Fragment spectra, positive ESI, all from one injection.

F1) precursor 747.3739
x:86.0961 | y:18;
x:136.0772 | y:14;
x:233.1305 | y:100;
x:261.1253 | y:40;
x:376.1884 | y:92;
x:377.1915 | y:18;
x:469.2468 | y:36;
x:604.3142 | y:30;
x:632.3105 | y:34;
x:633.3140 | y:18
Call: Ion C39H51N6O9+, likely [M+H]+ of C39H50N6O9; structure open. Likely class: Polypeptides. RT 175 s.
Peaks:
m/z 633.3140 C34H43N5O7+•
m/z 632.3105 C34H42N5O7+ (C5H9NO2 lost)
m/z 376.1884 C19H26N3O5+
m/z 261.1253 C14H17N2O3+
m/z 86.0961 C5H12N+
Ranked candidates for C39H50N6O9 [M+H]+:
CC(C)CC(NC(=O)C(Cc1ccccc1)NC(=O)C1CCC(=O)N1)C(=O)N1CCCC1C(=O)NC(Cc1ccc(O)cc1)C(=O)N1CCCC1C(=O)O (in silico): 18%
other: 82%

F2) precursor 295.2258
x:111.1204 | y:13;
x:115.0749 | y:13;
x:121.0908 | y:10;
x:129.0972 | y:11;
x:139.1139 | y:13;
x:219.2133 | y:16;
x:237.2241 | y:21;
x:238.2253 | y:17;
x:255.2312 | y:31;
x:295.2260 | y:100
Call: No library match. Formula: undetermined. RT 284 s.

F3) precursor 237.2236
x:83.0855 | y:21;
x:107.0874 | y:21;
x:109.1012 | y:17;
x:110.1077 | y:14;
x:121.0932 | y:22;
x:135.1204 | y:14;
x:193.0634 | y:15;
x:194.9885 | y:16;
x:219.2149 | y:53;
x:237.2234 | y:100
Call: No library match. Formula: undetermined. RT 284 s.

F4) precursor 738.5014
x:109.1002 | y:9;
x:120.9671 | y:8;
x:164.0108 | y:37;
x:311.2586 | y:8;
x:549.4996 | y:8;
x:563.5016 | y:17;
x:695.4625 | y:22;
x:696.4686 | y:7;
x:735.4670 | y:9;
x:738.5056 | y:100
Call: A weak lead: PE 34:2, C39H74NO8P, [M+Na]+. A better scan would help confirm this. RT 405 s.
Peaks:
m/z 738.5056 precursor
m/z 695.4625 C37H69NaO8P+ (C2H5N lost)
m/z 311.2586 C19H35O3+

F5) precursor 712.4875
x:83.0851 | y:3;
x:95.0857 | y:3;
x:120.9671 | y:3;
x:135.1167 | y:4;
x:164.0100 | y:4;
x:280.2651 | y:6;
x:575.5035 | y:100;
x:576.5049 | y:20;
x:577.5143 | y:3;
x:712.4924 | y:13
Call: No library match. Ranked ion formulas (unconfirmed): C37H72NNaO8P+, score 0.09. RT 445 s.

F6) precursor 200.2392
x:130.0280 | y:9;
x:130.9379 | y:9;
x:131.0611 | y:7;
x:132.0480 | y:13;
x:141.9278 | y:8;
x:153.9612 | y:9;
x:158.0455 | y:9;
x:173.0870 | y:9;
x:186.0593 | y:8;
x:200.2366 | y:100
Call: Tentative composition C13H30N+. A better scan would help confirm this. RT 479 s.

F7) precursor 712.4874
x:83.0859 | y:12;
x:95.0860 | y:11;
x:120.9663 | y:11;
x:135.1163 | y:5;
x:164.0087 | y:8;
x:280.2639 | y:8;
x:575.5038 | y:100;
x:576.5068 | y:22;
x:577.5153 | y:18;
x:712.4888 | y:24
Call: Ion C37H72NNaO8P+, likely [M+Na]+ of C37H72NO8P; structure open. Likely class: Glycerophospholipids. A better scan would help confirm this. RT 492 s.
Peaks:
m/z 712.4888 precursor
m/z 577.5153 C35H70NaO4+ (C2H2NO4P lost)
m/z 575.5038 C35H68NaO4+ (C2H4NO4P lost)
m/z 280.2639 C18H34NO+
m/z 164.0087 C2H8NNaO4P+
m/z 135.1163 C10H15+
m/z 95.0860 C7H11+
m/z 83.0859 C6H11+

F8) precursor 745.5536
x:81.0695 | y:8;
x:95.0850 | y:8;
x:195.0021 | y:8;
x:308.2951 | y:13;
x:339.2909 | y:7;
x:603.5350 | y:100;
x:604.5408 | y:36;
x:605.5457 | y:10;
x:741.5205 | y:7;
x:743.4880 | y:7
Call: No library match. Formula: undetermined. Small ions: 95.0850 C7H11+, 81.0695 C6H9+. RT 599 s.

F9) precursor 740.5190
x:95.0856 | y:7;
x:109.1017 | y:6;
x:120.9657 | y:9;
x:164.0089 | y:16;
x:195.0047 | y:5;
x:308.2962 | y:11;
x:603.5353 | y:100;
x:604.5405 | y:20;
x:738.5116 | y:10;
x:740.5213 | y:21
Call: A weak lead: PE 34:1, C39H76NO8P, [M+Na]+. Another ion of the same compound would help confirm this. RT 718 s.
Peaks:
m/z 740.5213 precursor
m/z 603.5353 C37H72NaO4+ (C2H4NO4P lost)
m/z 308.2962 C20H38NO+
m/z 164.0089 C2H8NNaO4P+
m/z 109.1017 C8H13+
m/z 95.0856 C7H11+

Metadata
Source: Escherichia coli
Mass spectrometer: maXis 4G
Preparation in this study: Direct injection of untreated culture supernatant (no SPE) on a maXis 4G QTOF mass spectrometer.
Sample: method: direct injection, maXis 4G; extract: untreated, no SPE; setting: American Gut bloom isolates; material: culture supernatant
Data set: AMG Bloom Attack untreated supernatant
